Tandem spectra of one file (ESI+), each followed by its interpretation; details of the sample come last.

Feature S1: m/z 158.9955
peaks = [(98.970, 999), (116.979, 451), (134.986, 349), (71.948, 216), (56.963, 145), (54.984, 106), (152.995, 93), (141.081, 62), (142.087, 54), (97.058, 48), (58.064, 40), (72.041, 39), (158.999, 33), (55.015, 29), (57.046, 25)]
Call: Likely inorganic or metal-containing ion. (p = 0.80). Eluted at 6 s.

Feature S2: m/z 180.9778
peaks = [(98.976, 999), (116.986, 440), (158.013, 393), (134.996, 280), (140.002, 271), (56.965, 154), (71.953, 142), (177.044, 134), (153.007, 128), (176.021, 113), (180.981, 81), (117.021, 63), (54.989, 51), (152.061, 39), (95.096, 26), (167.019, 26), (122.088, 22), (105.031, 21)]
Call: Probably not a sample metabolite as such: calcium adduct ion, CaC4H6O4Na+. (p = 0.73). Eluted at 8 s.

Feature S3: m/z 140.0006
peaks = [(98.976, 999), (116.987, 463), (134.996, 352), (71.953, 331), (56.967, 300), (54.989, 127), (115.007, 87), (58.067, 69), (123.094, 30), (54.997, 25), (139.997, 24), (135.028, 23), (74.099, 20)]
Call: Likely inorganic or metal-containing ion. (p = 0.80). Eluted at 12 s.

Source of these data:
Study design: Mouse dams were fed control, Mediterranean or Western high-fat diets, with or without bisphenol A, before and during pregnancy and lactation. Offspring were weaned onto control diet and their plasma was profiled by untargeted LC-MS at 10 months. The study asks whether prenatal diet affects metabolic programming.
Run type: pooled QC
Title: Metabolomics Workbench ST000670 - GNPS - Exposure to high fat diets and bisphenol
